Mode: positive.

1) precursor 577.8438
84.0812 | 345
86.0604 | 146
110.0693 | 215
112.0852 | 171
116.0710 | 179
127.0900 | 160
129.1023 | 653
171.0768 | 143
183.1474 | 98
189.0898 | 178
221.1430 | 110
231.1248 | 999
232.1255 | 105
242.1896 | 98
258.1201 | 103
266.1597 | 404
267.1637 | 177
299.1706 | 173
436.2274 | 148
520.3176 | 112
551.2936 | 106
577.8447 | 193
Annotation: Fragments with one fitting formula: 129.1023 C6H13N2O+, 116.0710 C5H10NO2+, 86.0604 C4H8NO+, 84.0812 C5H10N+. Possible markers: 84.0812 (lysine or pipecolate immonium). No confident formula. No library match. Elutes at 2.2 min.

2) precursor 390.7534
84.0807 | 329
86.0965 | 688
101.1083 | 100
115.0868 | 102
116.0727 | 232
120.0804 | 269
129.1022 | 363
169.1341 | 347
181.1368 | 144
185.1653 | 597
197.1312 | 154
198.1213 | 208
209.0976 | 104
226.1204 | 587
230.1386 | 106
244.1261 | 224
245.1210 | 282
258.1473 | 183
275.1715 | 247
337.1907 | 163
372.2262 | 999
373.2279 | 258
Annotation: Fragments with one fitting formula: 169.1341 C9H17N2O+, 120.0804 C8H10N+, 115.0868 C5H11N2O+, 101.1083 C5H13N2+, 86.0965 C5H12N+, 84.0807 C5H10N+. Possible markers: 120.0804 (phenylalanine immonium), 86.0965 (leucine or isoleucine immonium), 84.0807 (lysine or pipecolate immonium). No confident formula. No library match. Elutes at 2.4 min.

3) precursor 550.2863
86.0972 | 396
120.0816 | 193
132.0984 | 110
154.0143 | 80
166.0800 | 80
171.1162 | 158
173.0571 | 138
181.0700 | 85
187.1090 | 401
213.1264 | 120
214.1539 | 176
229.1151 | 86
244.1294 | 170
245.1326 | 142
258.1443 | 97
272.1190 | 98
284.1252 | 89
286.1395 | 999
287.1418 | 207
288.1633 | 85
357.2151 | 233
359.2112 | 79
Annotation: Fragments with one fitting formula: 171.1162 C13H15+, 154.0143 C6H4NO4+, 120.0816 C8H10N+, 86.0972 C5H12N+. Possible markers: 120.0816 (phenylalanine immonium), 86.0972 (leucine or isoleucine immonium). No confident formula. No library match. Elutes at 2.7 min.

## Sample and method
Organism or sample type: Prevotella bivia
Instrument: maXis
Strain: Prevotella bivia DNF00188
Medium: fecal culture medium with bile salts
Time: 72 h anaerobic incubation
Extract: methanol
Material: bacterial culture
Method: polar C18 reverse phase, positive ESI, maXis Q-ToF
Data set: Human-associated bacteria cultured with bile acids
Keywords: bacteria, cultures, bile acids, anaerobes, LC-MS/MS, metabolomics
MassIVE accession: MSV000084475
